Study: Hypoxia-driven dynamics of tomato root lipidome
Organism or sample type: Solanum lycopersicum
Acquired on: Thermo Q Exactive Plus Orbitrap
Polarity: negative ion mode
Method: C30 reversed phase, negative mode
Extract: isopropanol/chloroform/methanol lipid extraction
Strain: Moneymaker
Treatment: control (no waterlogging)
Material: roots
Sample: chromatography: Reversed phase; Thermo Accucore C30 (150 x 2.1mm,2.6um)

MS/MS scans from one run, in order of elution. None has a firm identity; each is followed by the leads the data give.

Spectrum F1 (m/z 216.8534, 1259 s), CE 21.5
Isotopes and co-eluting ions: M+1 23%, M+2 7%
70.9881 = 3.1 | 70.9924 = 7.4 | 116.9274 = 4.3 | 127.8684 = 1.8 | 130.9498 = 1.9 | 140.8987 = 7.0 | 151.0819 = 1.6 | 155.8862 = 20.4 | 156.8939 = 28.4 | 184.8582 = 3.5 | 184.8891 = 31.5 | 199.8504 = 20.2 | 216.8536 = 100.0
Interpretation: Likely inorganic or metal-containing ion.

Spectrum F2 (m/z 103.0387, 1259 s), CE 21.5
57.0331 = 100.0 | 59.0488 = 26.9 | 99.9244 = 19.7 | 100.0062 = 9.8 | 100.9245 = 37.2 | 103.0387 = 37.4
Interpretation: Precursor loses CH2O2 to 57.0331. Formula: undetermined. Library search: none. The spectrum may be mixed.

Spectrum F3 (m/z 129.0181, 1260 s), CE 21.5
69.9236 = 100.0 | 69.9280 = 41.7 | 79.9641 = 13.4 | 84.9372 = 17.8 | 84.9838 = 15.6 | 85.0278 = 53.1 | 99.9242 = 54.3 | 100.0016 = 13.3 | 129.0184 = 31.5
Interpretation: Likely inorganic or metal-containing ion. The spectrum may be mixed.

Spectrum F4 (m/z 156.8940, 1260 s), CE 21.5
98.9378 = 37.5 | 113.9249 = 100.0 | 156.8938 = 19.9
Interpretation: Likely inorganic or metal-containing ion. The spectrum may be mixed.

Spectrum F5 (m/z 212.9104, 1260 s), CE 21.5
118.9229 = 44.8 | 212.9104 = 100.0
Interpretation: Likely inorganic or metal-containing ion.

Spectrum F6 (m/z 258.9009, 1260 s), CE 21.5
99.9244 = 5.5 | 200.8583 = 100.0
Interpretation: Likely inorganic or metal-containing ion. A better scan would help confirm this.

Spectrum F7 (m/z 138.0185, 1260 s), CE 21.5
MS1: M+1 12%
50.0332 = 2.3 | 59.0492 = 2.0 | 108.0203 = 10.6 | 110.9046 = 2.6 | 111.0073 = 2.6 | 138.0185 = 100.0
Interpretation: Precursor loses HCN to 111.0073. Formula: undetermined. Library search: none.

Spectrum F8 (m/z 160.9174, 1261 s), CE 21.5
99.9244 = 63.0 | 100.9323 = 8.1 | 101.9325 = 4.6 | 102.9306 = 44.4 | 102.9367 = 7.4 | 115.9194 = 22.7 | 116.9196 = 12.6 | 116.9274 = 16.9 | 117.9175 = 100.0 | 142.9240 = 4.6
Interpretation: Likely inorganic or metal-containing ion. The spectrum may be mixed.
